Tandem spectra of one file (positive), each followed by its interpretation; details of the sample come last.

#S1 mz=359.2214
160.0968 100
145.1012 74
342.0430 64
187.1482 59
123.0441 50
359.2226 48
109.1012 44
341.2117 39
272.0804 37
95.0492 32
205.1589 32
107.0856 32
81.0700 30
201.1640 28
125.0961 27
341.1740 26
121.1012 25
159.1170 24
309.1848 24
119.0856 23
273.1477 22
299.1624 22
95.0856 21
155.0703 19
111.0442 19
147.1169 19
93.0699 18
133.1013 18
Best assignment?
The ion is C22H31O4+. Likely class: Prenol lipids. Confidence 1.00. Observed at 300 s.
Assigned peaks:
81.0700 C6H9+
93.0699 C7H9+
95.0492 C6H7O+
95.0856 C7H11+
107.0856 C8H11+
109.1012 C8H13+
111.0442 C6H7O2+
119.0856 C9H11+
121.1012 C9H13+
123.0441 C7H7O2+
125.0961 C8H13O+
133.1013 C10H13+
145.1012 C11H13+
147.1169 C11H15+
155.0703 C8H11O3+
159.1170 C12H15+
187.1482 C14H19+
201.1640 C15H21+
205.1589 C14H21O+
273.1477 C17H21O3+ (C5H10O lost)
309.1848 C21H25O2+ (CH6O2 lost)
341.2117 C22H29O3+ (H2O lost)
359.2226 C22H31O4+ precursor

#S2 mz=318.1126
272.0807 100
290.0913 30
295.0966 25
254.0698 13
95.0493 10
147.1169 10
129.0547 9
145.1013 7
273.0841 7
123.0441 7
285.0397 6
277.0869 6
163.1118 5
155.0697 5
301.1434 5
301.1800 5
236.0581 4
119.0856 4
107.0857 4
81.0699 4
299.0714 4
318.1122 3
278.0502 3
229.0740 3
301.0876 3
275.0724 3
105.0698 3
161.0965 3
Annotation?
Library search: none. No formula scored well. Fragments with one fitting formula: 163.1118 C11H15O+, 129.0547 C6H9O3+, 123.0441 C7H7O2+, 95.0493 C6H7O+. Observed at 301 s.

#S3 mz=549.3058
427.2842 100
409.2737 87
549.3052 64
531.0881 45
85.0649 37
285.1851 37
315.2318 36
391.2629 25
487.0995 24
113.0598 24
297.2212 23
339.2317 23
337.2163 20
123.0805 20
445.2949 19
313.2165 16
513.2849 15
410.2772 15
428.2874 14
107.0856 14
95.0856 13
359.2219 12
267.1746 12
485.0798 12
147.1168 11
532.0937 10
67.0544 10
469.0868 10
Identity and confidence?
Ion C30H45O9+, likely [M+H]+ of C30H44O9; structure open. Confidence 0.80. Observed at 303 s.
Assigned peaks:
67.0544 C5H7+
85.0649 C5H9O+
95.0856 C7H11+
107.0856 C8H11+
113.0598 C6H9O2+
123.0805 C8H11O+
147.1168 C11H15+
267.1746 C19H23O+
285.1851 C19H25O2+
297.2212 C21H29O+
313.2165 C21H29O2+
315.2318 C21H31O2+
337.2163 C23H29O2+
339.2317 C23H31O2+
359.2219 C22H31O4+
391.2629 C27H35O2+
409.2737 C27H37O3+
427.2842 C27H39O4+
445.2949 C27H41O5+
513.2849 C30H41O7+ (2 H2O lost)
549.3052 C30H45O9+ precursor

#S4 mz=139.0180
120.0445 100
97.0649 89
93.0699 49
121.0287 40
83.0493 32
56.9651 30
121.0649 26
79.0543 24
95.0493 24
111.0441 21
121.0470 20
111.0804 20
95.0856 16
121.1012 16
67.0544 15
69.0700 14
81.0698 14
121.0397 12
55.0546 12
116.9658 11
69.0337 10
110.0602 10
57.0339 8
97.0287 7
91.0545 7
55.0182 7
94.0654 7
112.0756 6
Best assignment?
Likely calcium adduct ion: CaC4H7N2O+. A better scan would help confirm this. Confidence 0.77. Observed at 303 s.

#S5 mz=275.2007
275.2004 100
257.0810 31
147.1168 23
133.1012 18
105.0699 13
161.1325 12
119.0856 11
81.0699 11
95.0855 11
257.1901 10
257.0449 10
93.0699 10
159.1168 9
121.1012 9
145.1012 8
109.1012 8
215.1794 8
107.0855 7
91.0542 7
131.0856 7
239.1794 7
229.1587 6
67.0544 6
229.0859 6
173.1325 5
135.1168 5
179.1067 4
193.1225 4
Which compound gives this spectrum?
The ion is C18H27O2+. Confidence 1.00. Observed at 304 s.
Assigned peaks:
67.0544 C5H7+
81.0699 C6H9+
91.0542 C7H7+
93.0699 C7H9+
95.0855 C7H11+
105.0699 C8H9+
107.0855 C8H11+
109.1012 C8H13+
119.0856 C9H11+
121.1012 C9H13+
131.0856 C10H11+
133.1012 C10H13+
135.1168 C10H15+
145.1012 C11H13+
147.1168 C11H15+
159.1168 C12H15+
161.1325 C12H17+
173.1325 C13H17+
179.1067 C11H15O2+ (C7H12 lost)
193.1225 C12H17O2+ (C6H10 lost)
215.1794 C16H23+ (C2H4O2 lost)
229.1587 C16H21O+ (C2H6O lost)
239.1794 C18H23+ (2 H2O lost)
257.1901 C18H25O+ (H2O lost)
275.2004 C18H27O2+ precursor

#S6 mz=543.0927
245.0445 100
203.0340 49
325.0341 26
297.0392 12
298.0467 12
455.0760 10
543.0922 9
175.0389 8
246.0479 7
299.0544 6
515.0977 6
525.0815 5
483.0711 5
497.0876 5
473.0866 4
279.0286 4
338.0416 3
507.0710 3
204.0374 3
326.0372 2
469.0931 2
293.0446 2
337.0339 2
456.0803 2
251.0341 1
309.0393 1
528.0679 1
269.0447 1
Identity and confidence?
Ion C29H19O11+, likely [M+H]+ of C29H18O11; structure open. Confidence 0.89. Observed at 304 s.
Assigned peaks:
175.0389 C10H7O3+
203.0340 C11H7O4+
245.0445 C13H9O5+
297.0392 C16H9O6+
298.0467 C16H10O6+•
299.0544 C16H11O6+
325.0341 C17H9O7+
455.0760 C26H15O8+ (C3H4O3 lost)
473.0866 C26H17O9+ (C3H2O2 lost)
483.0711 C27H15O9+ (C2H4O2 lost)
497.0876 C28H17O9+ (CH2O2 lost)
515.0977 C28H19O10+ (CO lost)
525.0815 C29H17O10+ (H2O lost)
543.0922 C29H19O11+ precursor

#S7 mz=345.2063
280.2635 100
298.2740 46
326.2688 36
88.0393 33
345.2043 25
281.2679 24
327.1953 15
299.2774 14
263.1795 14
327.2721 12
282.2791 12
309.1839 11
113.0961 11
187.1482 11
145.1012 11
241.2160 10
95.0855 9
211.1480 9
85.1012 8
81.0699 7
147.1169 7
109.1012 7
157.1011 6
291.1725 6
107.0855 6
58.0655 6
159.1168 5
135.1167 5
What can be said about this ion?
Ion formula probably C21H29O4+. Much of the strong signal is not assigned to this ion. Observed at 305 s.

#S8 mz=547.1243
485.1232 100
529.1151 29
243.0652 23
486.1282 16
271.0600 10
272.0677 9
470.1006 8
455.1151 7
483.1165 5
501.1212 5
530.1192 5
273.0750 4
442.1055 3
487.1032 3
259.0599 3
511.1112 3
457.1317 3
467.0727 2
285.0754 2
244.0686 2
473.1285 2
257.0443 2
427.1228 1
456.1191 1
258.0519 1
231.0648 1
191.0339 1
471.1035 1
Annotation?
Ion C29H23O11+, likely [M+H]+ of C29H22O11; structure open. Confidence 0.81. Observed at 306 s.
Assigned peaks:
243.0652 C14H11O4+
271.0600 C15H11O5+
273.0750 C15H13O5+
485.1232 C28H21O8+ (CH2O3 lost)

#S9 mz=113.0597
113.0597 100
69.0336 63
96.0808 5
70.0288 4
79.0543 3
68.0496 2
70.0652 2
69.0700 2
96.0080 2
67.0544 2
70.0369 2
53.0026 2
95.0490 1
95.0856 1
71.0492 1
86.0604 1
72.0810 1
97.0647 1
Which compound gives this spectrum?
Tentatively (Hydroxyethyl)methacrylate, C=C(C)C(=O)OCCO (C6H10O3, [M+H-H2O]+). Confidence 0.67. Observed at 307 s.
Assigned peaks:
69.0336 C4H5O+ (C2H4O lost)
113.0597 C6H9O2+ precursor
Chance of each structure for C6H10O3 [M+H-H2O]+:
(Hydroxyethyl)methacrylate, C=C(C)C(=O)OCCO: 0.67
something else: 0.33

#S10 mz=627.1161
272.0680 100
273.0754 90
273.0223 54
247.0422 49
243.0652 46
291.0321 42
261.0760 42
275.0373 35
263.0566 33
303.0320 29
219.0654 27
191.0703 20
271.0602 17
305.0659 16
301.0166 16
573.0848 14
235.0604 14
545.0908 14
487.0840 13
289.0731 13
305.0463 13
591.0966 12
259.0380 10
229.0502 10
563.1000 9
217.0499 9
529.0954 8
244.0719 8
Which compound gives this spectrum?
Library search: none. No formula scored well. Losses from the precursor: 2 H2O to 591.0966, 3 H2O to 573.0848. Observed at 308 s.

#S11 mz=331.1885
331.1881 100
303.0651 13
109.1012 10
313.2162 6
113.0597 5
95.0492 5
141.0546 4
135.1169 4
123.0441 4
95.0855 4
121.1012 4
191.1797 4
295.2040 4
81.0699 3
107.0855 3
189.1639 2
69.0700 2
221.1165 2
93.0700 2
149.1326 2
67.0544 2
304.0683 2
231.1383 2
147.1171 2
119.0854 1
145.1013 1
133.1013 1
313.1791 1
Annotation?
The ion is C18H28NaO4+. This ion alone may not settle the call. Confidence 0.93. Observed at 309 s.
Assigned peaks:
67.0544 C5H7+
69.0700 C5H9+
81.0699 C6H9+
93.0700 C7H9+
95.0492 C6H7O+
95.0855 C7H11+
107.0855 C8H11+
109.1012 C8H13+
113.0597 C6H9O2+
119.0854 C9H11+
121.1012 C9H13+
123.0441 C7H7O2+
133.1013 C10H13+
135.1169 C10H15+
141.0546 C7H9O3+
145.1013 C11H13+
147.1171 C11H15+
149.1326 C11H17+
189.1639 C14H21+
191.1797 C14H23+
221.1165 C13H17O3+
231.1383 C15H19O2+
331.1881 C18H28NaO4+ precursor

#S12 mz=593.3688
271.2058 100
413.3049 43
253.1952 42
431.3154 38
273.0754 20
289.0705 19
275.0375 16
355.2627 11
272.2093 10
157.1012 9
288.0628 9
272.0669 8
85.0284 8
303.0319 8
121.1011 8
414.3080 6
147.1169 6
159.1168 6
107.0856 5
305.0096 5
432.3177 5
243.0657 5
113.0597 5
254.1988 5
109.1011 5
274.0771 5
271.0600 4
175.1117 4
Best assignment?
Ion C33H53O9+, likely [M+H]+ of C33H52O9; structure open. Likely class: Steroids and steroid derivatives. Confidence 0.89. Observed at 313 s.
Assigned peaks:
85.0284 C4H5O2+
107.0856 C8H11+
109.1011 C8H13+
113.0597 C6H9O2+
121.1011 C9H13+
147.1169 C11H15+
157.1012 C12H13+
159.1168 C12H15+
243.0657 C14H11O4+
253.1952 C19H25+
271.0600 C15H11O5+
271.2058 C19H27O+
273.0754 C15H13O5+
289.0705 C15H13O6+
355.2627 C24H35O2+
413.3049 C27H41O3+
431.3154 C27H43O4+

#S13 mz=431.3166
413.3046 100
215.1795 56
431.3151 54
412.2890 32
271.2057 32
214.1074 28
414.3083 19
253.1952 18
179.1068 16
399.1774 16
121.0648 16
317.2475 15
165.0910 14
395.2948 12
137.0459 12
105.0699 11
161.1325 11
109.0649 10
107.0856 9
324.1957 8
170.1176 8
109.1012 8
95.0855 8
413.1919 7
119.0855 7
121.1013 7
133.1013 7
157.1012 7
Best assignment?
Ion C27H43O4+, likely [M+H]+ of C27H42O4; structure open. Confidence 0.74. Observed at 313 s.
Assigned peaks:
95.0855 C7H11+
105.0699 C8H9+
107.0856 C8H11+
109.0649 C7H9O+
109.1012 C8H13+
119.0855 C9H11+
121.0648 C8H9O+
121.1013 C9H13+
133.1013 C10H13+
157.1012 C12H13+
161.1325 C12H17+
165.0910 C10H13O2+
179.1068 C11H15O2+
215.1795 C16H23+
253.1952 C19H25+
271.2057 C19H27O+
317.2475 C21H33O2+
395.2948 C27H39O2+ (2 H2O lost)
413.3046 C27H41O3+ (H2O lost)
431.3151 C27H43O4+ precursor

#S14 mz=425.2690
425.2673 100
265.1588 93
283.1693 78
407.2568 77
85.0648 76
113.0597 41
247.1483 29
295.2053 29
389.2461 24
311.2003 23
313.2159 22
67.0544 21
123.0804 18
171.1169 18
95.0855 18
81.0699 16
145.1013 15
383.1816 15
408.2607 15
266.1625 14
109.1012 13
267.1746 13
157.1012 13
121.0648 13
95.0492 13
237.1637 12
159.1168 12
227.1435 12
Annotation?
Ion formula probably C27H37O4+. Confidence 0.83. Observed at 313 s.
Assigned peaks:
67.0544 C5H7+
81.0699 C6H9+
85.0648 C5H9O+
95.0492 C6H7O+
95.0855 C7H11+
109.1012 C8H13+
113.0597 C6H9O2+
121.0648 C8H9O+
123.0804 C8H11O+
145.1013 C11H13+
157.1012 C12H13+
159.1168 C12H15+
171.1169 C13H15+
227.1435 C16H19O+
237.1637 C18H21+
247.1483 C19H19+
265.1588 C19H21O+
267.1746 C19H23O+
283.1693 C19H23O2+
295.2053 C21H27O+
311.2003 C21H27O2+
313.2159 C21H29O2+
425.2673 C27H37O4+ precursor

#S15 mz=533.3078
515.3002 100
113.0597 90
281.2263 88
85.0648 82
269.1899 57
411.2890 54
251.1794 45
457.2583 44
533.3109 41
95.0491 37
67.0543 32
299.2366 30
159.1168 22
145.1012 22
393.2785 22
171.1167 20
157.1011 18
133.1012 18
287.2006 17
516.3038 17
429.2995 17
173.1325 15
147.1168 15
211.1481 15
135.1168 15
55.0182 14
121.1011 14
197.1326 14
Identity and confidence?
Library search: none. No formula scored well. Fragments with one fitting formula: 173.1325 C13H17+, 171.1167 C13H15+, 159.1168 C12H15+, 157.1011 C12H13+, 147.1168 C11H15+, 145.1012 C11H13+, 135.1168 C10H15+, 133.1012 C10H13+, 121.1011 C9H13+, 113.0597 C6H9O2+, 95.0491 C6H7O+, 85.0648 C5H9O+, 67.0543 C5H7+, 55.0182 C3H3O+. Observed at 314 s.

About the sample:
Species: Alternaria
Instrument: Q Exactive
Material: fungal culture extract
Extract: ethyl acetate
Method: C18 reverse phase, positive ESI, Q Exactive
Time: 3 weeks
Dataset: Chemical and Genetic Fungal Diversity
MassIVE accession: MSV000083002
